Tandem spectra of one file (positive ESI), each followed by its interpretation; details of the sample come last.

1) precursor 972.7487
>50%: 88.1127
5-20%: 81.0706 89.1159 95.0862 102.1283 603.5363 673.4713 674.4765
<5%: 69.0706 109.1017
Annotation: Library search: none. No formula scored well. By mass alone: 102.1283 C6H16N+, 95.0862 C7H11+, 88.1127 C5H14N+, 81.0706 C6H9+. Elutes at 983 s.

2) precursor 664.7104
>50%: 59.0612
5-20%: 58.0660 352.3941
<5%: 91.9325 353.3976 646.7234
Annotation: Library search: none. Tentative formulas, best first: C43H90N3O+, score 0.17. By mass alone: 59.0612 C2H7N2+, 58.0660 C3H8N+. Elutes at 985 s.

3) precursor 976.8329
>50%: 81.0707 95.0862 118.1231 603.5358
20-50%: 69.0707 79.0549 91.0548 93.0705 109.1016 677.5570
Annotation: Best ion formula, uncertain: C63H110NO6+. Confidence 0.74. Elutes at 986 s.
Annotated peaks: 677.5570 C45H73O4+ | 603.5358 C39H71O4+ | 109.1016 C8H13+ | 95.0862 C7H11+ | 93.0705 C7H9+ | 91.0548 C7H7+ | 81.0707 C6H9+ | 79.0549 C6H7+ | 69.0707 C5H9+

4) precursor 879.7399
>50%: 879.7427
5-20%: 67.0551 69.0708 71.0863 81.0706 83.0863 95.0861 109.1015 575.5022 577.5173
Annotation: Likely formula C55H100O6 ([M+Na]+, ion C55H100NaO6+). Confidence 0.90. Elutes at 986 s.
Annotated peaks: 879.7427 precursor | 109.1015 C8H13+ | 95.0861 C7H11+ | 83.0863 C6H11+ | 81.0706 C6H9+ | 71.0863 C5H11+ | 69.0708 C5H9+ | 67.0551 C5H7+

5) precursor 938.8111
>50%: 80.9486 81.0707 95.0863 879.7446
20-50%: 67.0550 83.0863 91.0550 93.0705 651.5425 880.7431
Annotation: Best ion formula, uncertain: C60H108NO6+. Confidence 0.58. Elutes at 988 s.
Annotated peaks: 880.7431 C56H98NO6+ (loss of C4H10) | 879.7446 C57H99O6+ (loss of C3H9N) | 651.5425 C43H71O4+ | 95.0863 C7H11+ | 93.0705 C7H9+ | 91.0550 C7H7+ | 83.0863 C6H11+ | 81.0707 C6H9+ | 67.0550 C5H7+

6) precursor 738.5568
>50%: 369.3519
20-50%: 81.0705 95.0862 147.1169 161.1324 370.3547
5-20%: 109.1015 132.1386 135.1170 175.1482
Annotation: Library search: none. No formula scored well. By mass alone: 132.1386 C7H18NO+, 109.1015 C8H13+, 95.0862 C7H11+, 81.0705 C6H9+. Elutes at 990 s.

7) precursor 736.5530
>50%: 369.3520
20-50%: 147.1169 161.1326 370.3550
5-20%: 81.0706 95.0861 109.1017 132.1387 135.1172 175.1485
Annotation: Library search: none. Tentative formulas, best first: C46H74NO6+, score 0.23. By mass alone: 135.1172 C10H15+, 132.1387 C7H18NO+, 109.1017 C8H13+, 95.0861 C7H11+, 81.0706 C6H9+. Elutes at 992 s.

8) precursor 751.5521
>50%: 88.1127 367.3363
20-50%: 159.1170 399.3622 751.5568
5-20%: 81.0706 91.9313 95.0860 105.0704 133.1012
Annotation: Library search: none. No formula scored well. By mass alone: 105.0704 C8H9+, 95.0860 C7H11+, 88.1127 C5H14N+, 81.0706 C6H9+. Elutes at 992 s.

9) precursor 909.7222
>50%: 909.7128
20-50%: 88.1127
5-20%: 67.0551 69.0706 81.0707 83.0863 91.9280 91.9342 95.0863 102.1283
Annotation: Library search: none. No formula scored well. By mass alone: 102.1283 C6H16N+, 95.0863 C7H11+, 88.1127 C5H14N+, 83.0863 C6H11+, 81.0707 C6H9+, 69.0706 C5H9+, 67.0551 C5H7+. Elutes at 996 s.

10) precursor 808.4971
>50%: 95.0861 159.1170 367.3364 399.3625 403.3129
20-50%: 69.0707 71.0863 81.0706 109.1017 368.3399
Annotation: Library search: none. No formula scored well. By mass alone: 109.1017 C8H13+, 95.0861 C7H11+, 81.0706 C6H9+, 71.0863 C5H11+, 69.0707 C5H9+. Elutes at 997 s.

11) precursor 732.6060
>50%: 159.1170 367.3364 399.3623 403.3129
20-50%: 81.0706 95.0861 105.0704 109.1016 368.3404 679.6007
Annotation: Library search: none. No formula scored well. By mass alone: 109.1016 C8H13+, 105.0704 C8H9+, 95.0861 C7H11+, 81.0706 C6H9+. Elutes at 997 s.

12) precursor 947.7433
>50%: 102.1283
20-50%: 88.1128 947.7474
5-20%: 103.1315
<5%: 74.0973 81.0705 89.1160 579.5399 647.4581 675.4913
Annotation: The ion is C59H104KO6+. Another ion of the same compound would help confirm this. Some main peaks are unassigned, so the spectrum may be mixed. Elutes at 998 s.

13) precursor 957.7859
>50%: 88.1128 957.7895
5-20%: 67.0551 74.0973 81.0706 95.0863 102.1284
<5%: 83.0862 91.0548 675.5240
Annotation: The ion is C61H106NaO6+. Another ion of the same compound would help confirm this. Some main peaks are unassigned, so the spectrum may be mixed. Elutes at 1000 s.

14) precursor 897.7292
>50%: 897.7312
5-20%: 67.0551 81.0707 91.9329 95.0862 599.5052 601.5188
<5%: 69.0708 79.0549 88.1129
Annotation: The ion is C55H102KO6+. Likely class: Glycerolipids. Another ion of the same compound would help confirm this. Confidence 0.90. Elutes at 1001 s.
Annotated peaks: 897.7312 precursor | 601.5188 C39H69O4+ | 599.5052 C39H67O4+ | 95.0862 C7H11+ | 81.0707 C6H9+ | 79.0549 C6H7+ | 69.0708 C5H9+ | 67.0551 C5H7+

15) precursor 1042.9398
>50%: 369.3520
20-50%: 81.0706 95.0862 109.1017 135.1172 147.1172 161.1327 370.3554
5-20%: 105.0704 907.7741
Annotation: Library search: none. No formula scored well. By mass alone: 147.1172 C11H15+, 135.1172 C10H15+, 109.1017 C8H13+, 105.0704 C8H9+, 95.0862 C7H11+, 81.0706 C6H9+. Elutes at 1002 s.

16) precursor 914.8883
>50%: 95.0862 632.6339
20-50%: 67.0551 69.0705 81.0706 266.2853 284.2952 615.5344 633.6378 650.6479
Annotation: Best ion formula, uncertain: C60H116NO4+. This scan alone may not settle the call. Confidence 0.66. Elutes at 1005 s.
Possible structures for C60H115NO4 [M+H]+ (probability): CCCCCCCCC=CCCCCCCCC(=O)OCC(NC(=O)CCCCCCCCCCCCCCCCCCCCCCC)C(O)C=CCCCCCCCCCCCCC (in silico), p=11% | something else, p=89%
Annotated peaks: 650.6479 C42H84NO3+ | 632.6339 C42H82NO2+ | 284.2952 C18H38NO+ | 266.2853 C18H36N+ | 95.0862 C7H11+ | 81.0706 C6H9+ | 69.0705 C5H9+ | 67.0551 C5H7+

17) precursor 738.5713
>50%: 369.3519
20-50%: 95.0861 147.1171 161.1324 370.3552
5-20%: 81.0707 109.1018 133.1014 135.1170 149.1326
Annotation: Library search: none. Tentative formulas, best first: C46H76NO6+, score 0.12. By mass alone: 147.1171 C11H15+, 109.1018 C8H13+, 95.0861 C7H11+, 81.0707 C6H9+. Elutes at 1006 s.

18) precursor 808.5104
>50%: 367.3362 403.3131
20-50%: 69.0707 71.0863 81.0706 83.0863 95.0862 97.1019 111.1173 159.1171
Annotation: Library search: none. No formula scored well. By mass alone: 111.1173 C8H15+, 97.1019 C7H13+, 95.0862 C7H11+, 83.0863 C6H11+, 81.0706 C6H9+, 71.0863 C5H11+, 69.0707 C5H9+. Elutes at 1007 s.

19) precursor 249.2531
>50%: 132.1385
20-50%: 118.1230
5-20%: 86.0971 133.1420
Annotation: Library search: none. No formula scored well. By mass alone: 132.1385 C7H18NO+, 118.1230 C6H16NO+. Elutes at 1009 s.

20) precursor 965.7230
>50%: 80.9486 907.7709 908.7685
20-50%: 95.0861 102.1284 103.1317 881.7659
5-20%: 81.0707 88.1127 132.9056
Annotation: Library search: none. No formula scored well. By mass alone: 102.1284 C6H16N+, 95.0861 C7H11+, 88.1127 C5H14N+, 81.0707 C6H9+. Elutes at 1009 s.

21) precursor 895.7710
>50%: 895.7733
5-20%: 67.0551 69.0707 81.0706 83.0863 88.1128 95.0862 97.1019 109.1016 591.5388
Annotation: Best ion formula, uncertain: C56H104NaO6+. Elutes at 1010 s.
Annotated peaks: 895.7733 precursor | 109.1016 C8H13+ | 97.1019 C7H13+ | 95.0862 C7H11+ | 83.0863 C6H11+ | 81.0706 C6H9+ | 69.0707 C5H9+ | 67.0551 C5H7+

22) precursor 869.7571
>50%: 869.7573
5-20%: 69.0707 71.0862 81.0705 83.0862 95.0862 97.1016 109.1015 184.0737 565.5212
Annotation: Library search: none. No formula scored well. By mass alone: 109.1015 C8H13+, 97.1016 C7H13+, 95.0862 C7H11+, 83.0862 C6H11+, 81.0705 C6H9+, 71.0862 C5H11+, 69.0707 C5H9+. Elutes at 1011 s.

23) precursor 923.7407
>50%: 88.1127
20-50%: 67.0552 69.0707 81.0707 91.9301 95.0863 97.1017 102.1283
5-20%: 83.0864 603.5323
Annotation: Best ion formula, uncertain: C57H104KO6+. Likely class: Glycerolipids. Another ion of the same compound would help confirm this. Confidence 0.89. Elutes at 1011 s.
Annotated peaks: 603.5323 C41H72K+ | 97.1017 C7H13+ | 95.0863 C7H11+ | 83.0864 C6H11+ | 81.0707 C6H9+ | 69.0707 C5H9+ | 67.0552 C5H7+

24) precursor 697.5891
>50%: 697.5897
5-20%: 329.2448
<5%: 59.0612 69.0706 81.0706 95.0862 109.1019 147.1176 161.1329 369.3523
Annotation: Tentatively the lipid CE 20:3 (C47H78O2, [M+Na]+). Confidence 0.54. Elutes at 1016 s.
Annotated peaks: 697.5897 precursor | 329.2448 C20H34NaO2+ | 161.1329 C12H17+ | 147.1176 C11H15+ | 109.1019 C8H13+ | 95.0862 C7H11+ | 81.0706 C6H9+ | 69.0706 C5H9+

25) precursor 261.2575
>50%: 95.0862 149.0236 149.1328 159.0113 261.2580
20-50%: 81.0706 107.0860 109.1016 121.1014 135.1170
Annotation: Best ion formula, uncertain: C19H33+. Confidence 0.76. Elutes at 1016 s.
Annotated peaks: 261.2580 precursor | 149.1328 C11H17+ | 135.1170 C10H15+ | 121.1014 C9H13+ | 109.1016 C8H13+ | 107.0860 C8H11+ | 95.0862 C7H11+ | 81.0706 C6H9+

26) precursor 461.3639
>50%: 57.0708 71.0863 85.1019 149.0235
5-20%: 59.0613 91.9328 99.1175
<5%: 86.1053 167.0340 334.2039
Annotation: [M+H]+ of C29H48O4; a weak lead is CC(C)CCCCCCCCOC(=O)c1ccccc1C(=O)OCCCCCCCC(C)C or something close to it. Confidence 0.51. Elutes at 1017 s.
Possible structures for C29H48O4 [M+H]+ (probability): CC(C)CCCCCCCCOC(=O)c1ccccc1C(=O)OCCCCCCCC(C)C, p=8% | 1-O-decyl 2-O-undecyl benzene-1,2-dicarboxylate, CCCCCCCCCCCOC(=O)c1ccccc1C(=O)OCCCCCCCCCC, p=8% | CC(C)CCCCCCCCCCOC(=O)c1ccccc1C(=O)OCCCCCC(C)C, p=5% | 1-O-decyl 2-O-(9-methyldecyl) benzene-1,2-dicarboxylate, CCCCCCCCCCOC(=O)c1ccccc1C(=O)OCCCCCCCCC(C)C, p=4% | 2-O-(8-methylnonyl) 1-O-undecyl benzene-1,2-dicarboxylate, CCCCCCCCCCCOC(=O)c1ccccc1C(=O)OCCCCCCCC(C)C, p=3% | something else, p=72%
Annotated peaks: 167.0340 C8H7O4+ | 149.0235 C8H5O3+ | 99.1175 C7H15+ | 85.1019 C6H13+ | 71.0863 C5H11+ | 57.0708 C4H9+

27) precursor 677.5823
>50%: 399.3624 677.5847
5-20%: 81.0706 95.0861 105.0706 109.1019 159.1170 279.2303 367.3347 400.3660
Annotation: Best ion formula, uncertain: C44H78NaO3+. Confidence 0.64. Elutes at 1018 s.
Annotated peaks: 677.5847 precursor | 279.2303 C16H32NaO2+ | 159.1170 C12H15+ | 109.1019 C8H13+ | 105.0706 C8H9+ | 95.0861 C7H11+ | 81.0706 C6H9+

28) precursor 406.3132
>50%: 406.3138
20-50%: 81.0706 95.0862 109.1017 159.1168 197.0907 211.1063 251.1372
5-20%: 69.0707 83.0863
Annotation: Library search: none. Tentative formulas, best first: C21H44NO6+, score 0.27. By mass alone: 109.1017 C8H13+, 95.0862 C7H11+, 83.0863 C6H11+, 81.0706 C6H9+, 69.0707 C5H9+. Elutes at 1019 s.

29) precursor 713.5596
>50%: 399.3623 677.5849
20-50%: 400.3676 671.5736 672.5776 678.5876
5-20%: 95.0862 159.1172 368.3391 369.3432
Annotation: Best ion formula, uncertain: C47H78KO2+. Another ion of the same compound would help confirm this. Elutes at 1020 s.

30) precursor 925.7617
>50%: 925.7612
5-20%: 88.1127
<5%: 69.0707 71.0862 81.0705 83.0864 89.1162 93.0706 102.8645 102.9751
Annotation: Best ion formula, uncertain: C57H106KO6+. Another ion of the same compound would help confirm this. Elutes at 1021 s.

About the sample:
Source: Homo sapiens
Acquired on: Q-Exactive
Study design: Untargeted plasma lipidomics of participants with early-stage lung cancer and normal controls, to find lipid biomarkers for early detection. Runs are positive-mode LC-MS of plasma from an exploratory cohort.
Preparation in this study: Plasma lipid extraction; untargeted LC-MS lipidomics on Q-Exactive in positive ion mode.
Material: plasma
Clinical group: normal control
Method: positive mode LC-MS, Q-Exactive
Title: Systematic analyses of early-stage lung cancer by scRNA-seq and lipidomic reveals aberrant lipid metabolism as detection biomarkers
